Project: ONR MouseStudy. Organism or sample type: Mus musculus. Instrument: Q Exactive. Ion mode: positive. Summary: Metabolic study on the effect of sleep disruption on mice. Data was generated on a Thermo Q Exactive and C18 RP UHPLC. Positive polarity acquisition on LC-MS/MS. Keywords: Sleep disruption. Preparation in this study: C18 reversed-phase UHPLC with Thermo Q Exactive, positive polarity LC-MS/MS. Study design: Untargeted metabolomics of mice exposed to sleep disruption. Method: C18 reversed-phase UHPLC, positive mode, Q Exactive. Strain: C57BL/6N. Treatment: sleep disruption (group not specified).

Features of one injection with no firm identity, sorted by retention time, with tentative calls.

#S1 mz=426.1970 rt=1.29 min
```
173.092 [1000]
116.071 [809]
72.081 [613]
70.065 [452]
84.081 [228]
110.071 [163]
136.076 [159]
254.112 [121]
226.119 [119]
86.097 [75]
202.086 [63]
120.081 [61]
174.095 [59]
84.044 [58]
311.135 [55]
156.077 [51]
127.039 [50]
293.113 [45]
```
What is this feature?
Best ion formula, uncertain: C17H32NO11+. A better scan would help confirm this. (p = 0.65).
Peak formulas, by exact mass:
- 311.135 C12H23O9+
- 202.086 C12H12NO2+
- 127.039 C6H7O3+

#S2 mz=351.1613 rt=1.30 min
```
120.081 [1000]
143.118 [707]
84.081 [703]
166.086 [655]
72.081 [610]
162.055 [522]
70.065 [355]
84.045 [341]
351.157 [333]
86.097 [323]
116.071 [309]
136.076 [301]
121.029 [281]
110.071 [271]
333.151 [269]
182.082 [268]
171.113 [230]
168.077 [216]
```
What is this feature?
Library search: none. No formula scored well. Mass differences fit H2O to 333.151. Small ions: 120.081 C8H10N+, 116.071 C5H10NO2+, 86.097 C5H12N+, 84.081 C5H10N+, 84.045 C4H6NO+, 72.081 C4H10N+, 70.065 C4H8N+.

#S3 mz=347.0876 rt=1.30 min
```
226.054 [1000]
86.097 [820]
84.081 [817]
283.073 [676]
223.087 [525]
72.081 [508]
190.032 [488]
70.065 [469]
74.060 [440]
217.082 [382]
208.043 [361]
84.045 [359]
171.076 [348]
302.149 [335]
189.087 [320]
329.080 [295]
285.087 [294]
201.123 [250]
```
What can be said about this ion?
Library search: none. No formula scored well. Mass differences fit CH2O2 + H2O to 283.073. Small ions: 86.097 C5H12N+, 84.081 C5H10N+, 84.045 C4H6NO+, 74.060 C3H8NO+, 72.081 C4H10N+, 70.065 C4H8N+.

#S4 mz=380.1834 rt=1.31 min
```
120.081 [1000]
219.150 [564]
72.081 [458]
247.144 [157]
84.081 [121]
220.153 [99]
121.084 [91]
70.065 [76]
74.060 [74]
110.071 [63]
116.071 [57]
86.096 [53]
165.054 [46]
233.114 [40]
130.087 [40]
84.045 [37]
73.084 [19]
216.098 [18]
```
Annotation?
[M+H]+ of C18H25N3O6; a weak lead is Val-Phe-Asp, CC(C)C(N)C(=O)NC(Cc1ccccc1)C(=O)NC(CC(=O)O)C(=O)O or something close to it. (p = 0.61).
Peak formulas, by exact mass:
- 247.144 C14H19N2O2+
- 233.114 C9H17N2O5+
- 219.150 C13H19N2O+
- 165.054 C9H9O3+
- 120.081 C8H10N+
- 116.071 C5H10NO2+
- 110.071 C5H8N3+
- 86.096 C5H12N+
- 84.081 C5H10N+
- 74.060 C3H8NO+
- 72.081 C4H10N+
- 70.065 C4H8N+
Ranked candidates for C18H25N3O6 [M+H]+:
- 61% Val-Phe-Asp, CC(C)C(N)C(=O)NC(Cc1ccccc1)C(=O)NC(CC(=O)O)C(=O)O
- 39% something else

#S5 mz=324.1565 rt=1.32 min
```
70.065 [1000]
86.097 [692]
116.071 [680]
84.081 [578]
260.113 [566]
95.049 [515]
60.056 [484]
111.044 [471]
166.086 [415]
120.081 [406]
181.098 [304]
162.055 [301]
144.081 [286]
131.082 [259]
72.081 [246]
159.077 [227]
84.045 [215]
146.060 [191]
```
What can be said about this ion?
Likely Phe-Ala-Ser, CC(NC(=O)C(N)Cc1ccccc1)C(=O)NC(CO)C(=O)O or a close isomer (C15H21N3O5, [M+H]+). Class: Polypeptides. (p = 0.76).
Peak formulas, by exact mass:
- 181.098 C9H13N2O2+
- 166.086 C9H12NO2+
- 162.055 C9H8NO2+
- 159.077 C6H11N2O3+
- 146.060 C9H8NO+
- 144.081 C10H10N+
- 131.082 C5H11N2O2+
- 120.081 C8H10N+
- 116.071 C5H10NO2+
- 111.044 C6H7O2+
- 95.049 C6H7O+
- 86.097 C5H12N+
- 84.081 C5H10N+
- 84.045 C4H6NO+
- 72.081 C4H10N+
- 70.065 C4H8N+

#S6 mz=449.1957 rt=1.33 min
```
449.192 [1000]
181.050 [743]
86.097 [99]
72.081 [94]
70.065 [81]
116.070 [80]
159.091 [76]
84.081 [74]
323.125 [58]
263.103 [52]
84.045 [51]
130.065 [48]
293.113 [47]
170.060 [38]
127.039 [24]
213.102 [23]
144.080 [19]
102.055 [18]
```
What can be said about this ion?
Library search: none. Ranked ion formulas (unconfirmed): C20H29N6O4S+ (100% of fragment height). Small ions: 159.091 C10H11N2+, 130.065 C9H8N+, 116.070 C5H10NO2+, 86.097 C5H12N+, 84.081 C5H10N+, 84.045 C4H6NO+, 72.081 C4H10N+, 70.065 C4H8N+.

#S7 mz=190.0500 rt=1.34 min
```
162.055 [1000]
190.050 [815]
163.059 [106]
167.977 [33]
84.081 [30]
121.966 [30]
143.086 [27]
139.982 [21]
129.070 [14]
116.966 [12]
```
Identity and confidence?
Tentatively Kynurenic acid, O=C(O)c1cc(=O)c2ccccc2[nH]1 (C10H7NO3, [M+H]+). Class: Quinolines and derivatives. (p = 0.61).
Peak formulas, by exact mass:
- 190.050 C10H8NO3+ precursor
- 162.055 C9H8NO2+ loss of CO
Ranked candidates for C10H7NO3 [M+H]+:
- 61% Kynurenic acid, O=C(O)c1cc(=O)c2ccccc2[nH]1
- 39% something else

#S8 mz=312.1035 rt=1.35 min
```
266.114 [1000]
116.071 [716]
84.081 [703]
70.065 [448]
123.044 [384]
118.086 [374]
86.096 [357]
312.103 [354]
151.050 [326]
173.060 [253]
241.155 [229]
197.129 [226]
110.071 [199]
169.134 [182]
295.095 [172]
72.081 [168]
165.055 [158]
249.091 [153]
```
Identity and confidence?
Best ion formula, uncertain: C13H18N3O4S+. (p = 0.66).
Peak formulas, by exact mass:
- 312.103 C13H18N3O4S+ precursor
- 266.114 C12H16N3O4+ loss of CH2S
- 197.129 C10H17N2O2+
- 173.060 C11H9O2+
- 165.055 C9H9O3+
- 151.050 C7H7N2O2+
- 123.044 C7H7O2+
- 118.086 C5H12NO2+
- 116.071 C5H10NO2+
- 110.071 C5H8N3+
- 86.096 C5H12N+
- 84.081 C5H10N+
- 72.081 C4H10N+
- 70.065 C4H8N+

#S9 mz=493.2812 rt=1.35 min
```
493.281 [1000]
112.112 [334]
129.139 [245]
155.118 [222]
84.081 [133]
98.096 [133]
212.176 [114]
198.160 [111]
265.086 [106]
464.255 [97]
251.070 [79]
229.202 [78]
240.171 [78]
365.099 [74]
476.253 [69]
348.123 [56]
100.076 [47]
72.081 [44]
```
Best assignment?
[M+H]+ of C28H36N4O4; a weak lead is O=C1C2c3cc(ccc3OC2c2ccc(O)cc2)C2CC(O)=NCCCN1CCCCNCCCN2 or something close to it. (p = 0.52).
Peak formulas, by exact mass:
- 493.281 C28H37N4O4+ precursor
- 476.253 C28H34N3O4+ loss of NH3
- 464.255 C27H34N3O4+ loss of CH3N
- 348.123 C21H18NO4+
- 265.086 C17H13O3+
- 251.070 C16H11O3+
- 240.171 C12H22N3O2+
- 229.202 C11H25N4O+
- 212.176 C11H22N3O+
- 198.160 C10H20N3O+
- 155.118 C8H15N2O+
- 129.139 C7H17N2+
- 112.112 C7H14N+
- 100.076 C5H10NO+
- 98.096 C6H12N+
- 84.081 C5H10N+
- 72.081 C4H10N+
Ranked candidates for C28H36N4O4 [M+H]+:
- 36% O=C1C2c3cc(ccc3OC2c2ccc(O)cc2)C2CC(O)=NCCCN1CCCCNCCCN2
- 12% O=C1CC2NCCCNCCCCN(CCCN1)C(=O)C1c3c(cccc32)OC1c1ccc(O)cc1
- 9% O=C1CC2NCCCNCCCCN(CCCN1)C(=O)C=Cc1ccc(O)c(c1)Oc1ccc2cc1
- 6% O=C1CC2NCCCCNCCCN(CCCN1)C(=O)C1c3cc2ccc3OC1c1ccc(O)cc1
- 37% something else

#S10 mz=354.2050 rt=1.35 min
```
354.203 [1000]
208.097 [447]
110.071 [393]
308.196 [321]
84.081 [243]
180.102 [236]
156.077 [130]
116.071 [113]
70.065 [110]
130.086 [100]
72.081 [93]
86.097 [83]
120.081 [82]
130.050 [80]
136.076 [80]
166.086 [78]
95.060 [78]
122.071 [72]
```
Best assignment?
Ion C17H28N3O5+, likely [M+H]+ of C17H27N3O5; structure open. (p = 0.72).
Peak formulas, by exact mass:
- 354.203 C17H28N3O5+ precursor
- 308.196 C16H26N3O3+ loss of CH2O2
- 208.097 C11H14NO3+
- 180.102 C10H14NO2+
- 166.086 C9H12NO2+
- 156.077 C6H10N3O2+
- 136.076 C8H10NO+
- 130.086 C6H12NO2+
- 130.050 C5H8NO3+
- 122.071 C6H8N3+
- 120.081 C8H10N+
- 116.071 C5H10NO2+
- 110.071 C5H8N3+
- 95.060 C5H7N2+
- 86.097 C5H12N+
- 84.081 C5H10N+
- 72.081 C4H10N+
- 70.065 C4H8N+

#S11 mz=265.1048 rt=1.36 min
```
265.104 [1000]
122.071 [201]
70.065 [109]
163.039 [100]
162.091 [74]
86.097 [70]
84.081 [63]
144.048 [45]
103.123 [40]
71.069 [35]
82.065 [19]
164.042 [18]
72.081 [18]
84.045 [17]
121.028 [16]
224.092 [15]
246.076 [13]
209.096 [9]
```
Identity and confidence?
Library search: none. No formula scored well. Small ions: 103.123 C5H15N2+, 86.097 C5H12N+, 84.081 C5H10N+, 84.045 C4H6NO+, 82.065 C5H8N+, 72.081 C4H10N+, 70.065 C4H8N+.

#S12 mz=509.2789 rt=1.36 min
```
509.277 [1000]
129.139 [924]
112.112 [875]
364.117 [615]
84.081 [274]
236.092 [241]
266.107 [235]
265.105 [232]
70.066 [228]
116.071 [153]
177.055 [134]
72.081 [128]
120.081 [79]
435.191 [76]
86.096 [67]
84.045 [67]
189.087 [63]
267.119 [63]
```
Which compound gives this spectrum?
Ion C28H37N4O5+, likely [M+H]+ of C28H36N4O5; structure open. A better scan would help confirm this. (p = 0.78).
Peak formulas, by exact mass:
- 509.277 C28H37N4O5+ precursor
- 435.191 C25H27N2O5+ loss of C3H10N2
- 265.105 C12H15N3O4+•
- 236.092 C12H14NO4+
- 189.087 C7H13N2O4+
- 177.055 C10H9O3+
- 129.139 C7H17N2+
- 120.081 C8H10N+
- 116.071 C5H10NO2+
- 112.112 C7H14N+
- 86.096 C5H12N+
- 84.081 C5H10N+
- 84.045 C4H6NO+
- 72.081 C4H10N+
- 70.066 C4H8N+

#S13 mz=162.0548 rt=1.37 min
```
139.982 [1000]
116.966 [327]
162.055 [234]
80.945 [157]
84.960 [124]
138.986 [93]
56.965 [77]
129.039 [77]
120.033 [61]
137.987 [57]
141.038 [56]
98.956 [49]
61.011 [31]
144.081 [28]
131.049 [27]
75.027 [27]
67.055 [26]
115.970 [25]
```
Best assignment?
Composition C9H8NO2+; not identified further. A better scan would help confirm this. Some main peaks are unassigned, so the spectrum may be mixed.

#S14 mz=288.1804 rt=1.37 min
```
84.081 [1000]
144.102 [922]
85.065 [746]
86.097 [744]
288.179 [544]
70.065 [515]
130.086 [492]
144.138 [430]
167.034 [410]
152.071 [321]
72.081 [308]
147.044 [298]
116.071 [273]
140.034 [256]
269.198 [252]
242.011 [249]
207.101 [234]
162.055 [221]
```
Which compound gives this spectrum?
Ion C14H26NO5+, likely [M+H]+ of C14H25NO5; structure open. Class: Carboxylic acids and derivatives. (p = 0.87).
Peak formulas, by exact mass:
- 288.179 C14H26NO5+ precursor
- 207.101 C12H15O3+ loss of C2H11NO2
- 152.071 C8H10NO2+
- 147.044 C9H7O2+
- 144.138 C8H18NO+
- 144.102 C7H14NO2+
- 140.034 C6H6NO3+
- 130.086 C6H12NO2+
- 116.071 C5H10NO2+
- 86.097 C5H12N+
- 85.065 C5H9O+
- 84.081 C5H10N+
- 72.081 C4H10N+
- 70.065 C4H8N+

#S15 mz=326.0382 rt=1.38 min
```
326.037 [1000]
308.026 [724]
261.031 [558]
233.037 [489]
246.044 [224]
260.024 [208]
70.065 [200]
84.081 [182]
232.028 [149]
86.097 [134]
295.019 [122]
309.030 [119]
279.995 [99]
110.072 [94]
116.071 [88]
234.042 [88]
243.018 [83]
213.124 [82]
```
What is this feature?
[M+H]+ of C11H11N5O3S2, probably Urothion, CSc1c(C(O)CO)sc2nc3nc(N)[nH]c(=O)c3nc12. Class: Pteridines and derivatives. (p = 0.76).
Peak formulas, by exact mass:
- 326.037 C11H12N5O3S2+ precursor
- 308.026 C11H10N5O2S2+ loss of H2O
- 295.019 C10H9N5O2S2+•
- 279.995 C9H6N5O2S2+ loss of C2H6O
- 261.031 C10H7N5O2S+•
- 260.024 C10H6N5O2S+ loss of CH6OS
- 246.044 C10H8N5OS+ loss of CH4O2S
- 233.037 C9H7N5OS+•
- 232.028 C9H6N5OS+ loss of C2H6O2S
- 110.072 C5H8N3+
- 70.065 C4H8N+
Ranked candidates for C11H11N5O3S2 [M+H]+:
- 76% Urothion, CSc1c(C(O)CO)sc2nc3nc(N)[nH]c(=O)c3nc12
- 24% something else

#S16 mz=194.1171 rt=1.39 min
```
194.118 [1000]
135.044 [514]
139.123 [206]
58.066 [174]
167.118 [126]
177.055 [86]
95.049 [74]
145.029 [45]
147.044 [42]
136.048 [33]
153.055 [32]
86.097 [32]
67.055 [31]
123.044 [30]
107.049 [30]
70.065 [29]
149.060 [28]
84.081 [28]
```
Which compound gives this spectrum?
Ion C11H16NO2+, likely [M+H]+ of C11H15NO2; structure open. (p = 0.81).
Peak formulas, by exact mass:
- 194.118 C11H16NO2+ precursor
- 149.060 C9H9O2+ loss of C2H7N
- 135.044 C8H7O2+ loss of C3H9N
- 123.044 C7H7O2+ loss of C4H9N
- 107.049 C7H7O+ loss of C4H9NO
- 95.049 C6H7O+ loss of C5H9NO
- 86.097 C5H12N+
- 84.081 C5H10N+
- 70.065 C4H8N+
- 67.055 C5H7+
- 58.066 C3H8N+

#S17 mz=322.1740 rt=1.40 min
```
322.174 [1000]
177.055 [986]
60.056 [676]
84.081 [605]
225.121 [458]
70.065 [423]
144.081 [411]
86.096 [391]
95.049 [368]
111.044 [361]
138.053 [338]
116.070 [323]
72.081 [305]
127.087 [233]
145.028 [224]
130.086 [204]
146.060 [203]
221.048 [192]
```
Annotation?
Ion C14H25N3NaO4+, likely [M+Na]+ of C14H25N3O4; structure open. A better scan would help confirm this. (p = 0.91).
Peak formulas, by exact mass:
- 322.174 C14H25N3NaO4+ precursor
- 225.121 C9H18N2NaO3+ loss of C5H7NO
- 177.055 C10H9O3+
- 146.060 C9H8NO+
- 145.028 C9H5O2+
- 144.081 C10H10N+
- 138.053 C5H9NNaO2+
- 130.086 C6H12NO2+
- 127.087 C6H11N2O+
- 116.070 C5H10NO2+
- 111.044 C6H7O2+
- 95.049 C6H7O+
- 86.096 C5H12N+
- 84.081 C5H10N+
- 72.081 C4H10N+
- 70.065 C4H8N+

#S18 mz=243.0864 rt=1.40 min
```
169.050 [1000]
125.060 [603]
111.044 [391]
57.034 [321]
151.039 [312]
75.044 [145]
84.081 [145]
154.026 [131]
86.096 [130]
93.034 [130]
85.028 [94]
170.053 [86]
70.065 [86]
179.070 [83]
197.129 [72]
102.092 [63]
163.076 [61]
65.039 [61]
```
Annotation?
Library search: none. No formula scored well. Mass differences fit C5H8O4 to 111.044. Small ions: 85.028 C4H5O2+, 84.081 C5H10N+, 75.044 C3H7O2+, 70.065 C4H8N+, 65.039 C5H5+, 57.034 C3H5O+.

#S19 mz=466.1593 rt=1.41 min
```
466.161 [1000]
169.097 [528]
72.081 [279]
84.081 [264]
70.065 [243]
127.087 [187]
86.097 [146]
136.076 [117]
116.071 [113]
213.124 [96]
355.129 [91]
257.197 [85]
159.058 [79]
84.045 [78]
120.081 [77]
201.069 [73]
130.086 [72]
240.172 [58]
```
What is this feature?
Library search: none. Ranked ion formulas (unconfirmed): C24H24N3O7+ (89% of fragment height). Small ions: 120.081 C8H10N+, 116.071 C5H10NO2+, 86.097 C5H12N+, 84.081 C5H10N+, 84.045 C4H6NO+, 72.081 C4H10N+, 70.065 C4H8N+.

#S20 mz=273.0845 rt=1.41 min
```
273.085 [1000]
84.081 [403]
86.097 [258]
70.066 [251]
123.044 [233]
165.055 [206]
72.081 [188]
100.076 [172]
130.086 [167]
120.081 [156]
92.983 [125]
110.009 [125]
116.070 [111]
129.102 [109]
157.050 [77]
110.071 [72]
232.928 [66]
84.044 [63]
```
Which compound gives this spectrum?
Best ion formula, uncertain: C12H14N2NaO4+. This ion alone may not settle the call. (p = 0.89).
Peak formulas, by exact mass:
- 273.085 C12H14N2NaO4+ precursor
- 165.055 C9H9O3+
- 157.050 C7H9O4+
- 130.086 C6H12NO2+
- 123.044 C7H7O2+
- 120.081 C8H10N+
- 116.070 C5H10NO2+
- 100.076 C5H10NO+
- 84.081 C5H10N+
- 84.044 C4H6NO+
- 72.081 C4H10N+
- 70.066 C4H8N+

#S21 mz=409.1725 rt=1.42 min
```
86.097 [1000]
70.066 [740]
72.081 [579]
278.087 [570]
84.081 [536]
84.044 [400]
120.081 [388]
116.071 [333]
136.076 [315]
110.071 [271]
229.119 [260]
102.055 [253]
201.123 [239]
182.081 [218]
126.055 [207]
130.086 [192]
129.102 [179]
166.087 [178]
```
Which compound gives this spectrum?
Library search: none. No formula scored well. Small ions: 136.076 C8H10NO+, 126.055 C6H8NO2+, 120.081 C8H10N+, 116.071 C5H10NO2+, 102.055 C4H8NO2+, 86.097 C5H12N+, 84.081 C5H10N+, 84.044 C4H6NO+, 72.081 C4H10N+, 70.066 C4H8N+.

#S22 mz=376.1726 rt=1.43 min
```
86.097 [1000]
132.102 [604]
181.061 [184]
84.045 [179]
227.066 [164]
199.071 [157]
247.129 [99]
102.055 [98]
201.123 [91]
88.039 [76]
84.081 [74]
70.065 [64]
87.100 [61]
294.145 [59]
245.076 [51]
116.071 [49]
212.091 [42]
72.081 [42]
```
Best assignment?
[M+H]+ of C15H25N3O8; a weak lead is Glu-Asp-Ile, CCC(C)C(NC(=O)C(CC(=O)O)NC(=O)C(N)CCC(=O)O)C(=O)O or something close to it. Class: Polypeptides. (p = 0.52).
Peak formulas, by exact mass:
- 294.145 C14H20N3O4+ loss of CH6O4
- 247.129 C10H19N2O5+
- 245.076 C9H13N2O6+
- 227.066 C9H11N2O5+
- 212.091 C10H14NO4+
- 201.123 C9H17N2O3+
- 199.071 C8H11N2O4+
- 181.061 C8H9N2O3+
- 132.102 C6H14NO2+
- 116.071 C5H10NO2+
- 102.055 C4H8NO2+
- 88.039 C3H6NO2+
- 86.097 C5H12N+
- 84.081 C5H10N+
- 84.045 C4H6NO+
- 72.081 C4H10N+
- 70.065 C4H8N+
Ranked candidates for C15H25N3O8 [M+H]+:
- 28% Glu-Asp-Ile, CCC(C)C(NC(=O)C(CC(=O)O)NC(=O)C(N)CCC(=O)O)C(=O)O
- 5% Glu-Asp-Leu, CC(C)CC(NC(=O)C(CC(=O)O)NC(=O)C(N)CCC(=O)O)C(=O)O
- 67% something else

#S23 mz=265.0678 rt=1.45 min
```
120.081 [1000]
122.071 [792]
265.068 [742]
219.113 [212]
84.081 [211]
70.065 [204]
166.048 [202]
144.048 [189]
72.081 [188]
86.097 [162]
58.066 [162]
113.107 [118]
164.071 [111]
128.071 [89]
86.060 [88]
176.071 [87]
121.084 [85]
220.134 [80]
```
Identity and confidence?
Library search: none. No formula scored well. Small ions: 113.107 C6H13N2+, 86.060 C4H8NO+, 58.066 C3H8N+.

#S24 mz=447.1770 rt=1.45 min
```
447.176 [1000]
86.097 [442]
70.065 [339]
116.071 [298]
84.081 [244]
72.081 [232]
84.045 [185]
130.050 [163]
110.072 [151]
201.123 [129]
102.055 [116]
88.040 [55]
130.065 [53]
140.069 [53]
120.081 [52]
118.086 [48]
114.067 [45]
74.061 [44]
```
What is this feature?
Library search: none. Ranked ion formulas (unconfirmed): C22H27N2O8+ (97% of fragment height). Small ions: 130.065 C9H8N+, 130.050 C5H8NO3+, 120.081 C8H10N+, 118.086 C5H12NO2+, 116.071 C5H10NO2+, 102.055 C4H8NO2+, 88.040 C3H6NO2+, 86.097 C5H12N+, 84.081 C5H10N+, 84.045 C4H6NO+, 74.061 C3H8NO+, 72.081 C4H10N+, 70.065 C4H8N+.

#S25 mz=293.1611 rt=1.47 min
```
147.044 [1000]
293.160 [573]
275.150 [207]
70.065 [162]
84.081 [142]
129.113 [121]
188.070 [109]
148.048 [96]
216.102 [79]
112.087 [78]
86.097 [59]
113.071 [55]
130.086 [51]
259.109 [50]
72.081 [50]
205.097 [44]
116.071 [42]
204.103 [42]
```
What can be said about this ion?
[M+H]+ of C14H20N4O3; a weak lead is N=C(N)NCC(O)CCNC(=O)C=Cc1ccc(O)cc1 or something close to it. Class: Cinnamic acids and derivatives. (p = 0.51).
Peak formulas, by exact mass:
- 293.160 C14H21N4O3+ precursor
- 275.150 C14H19N4O2+ loss of H2O
- 216.102 C13H14NO2+ loss of CH7N3O
- 205.097 C11H13N2O2+ loss of C3H8N2O
- 204.103 C12H14NO2+ loss of C2H7N3O
- 188.070 C11H10NO2+
- 147.044 C9H7O2+
- 130.086 C6H12NO2+
- 129.113 C5H13N4+
- 116.071 C5H10NO2+
- 113.071 C5H9N2O+
- 112.087 C5H10N3+
- 86.097 C5H12N+
- 84.081 C5H10N+
- 72.081 C4H10N+
- 70.065 C4H8N+
Ranked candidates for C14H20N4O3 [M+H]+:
- 34% N=C(N)NCC(O)CCNC(=O)C=Cc1ccc(O)cc1
- 16% NC(N)=NCCC(O)CNC(=O)C=Cc1ccc(O)cc1
- 50% something else
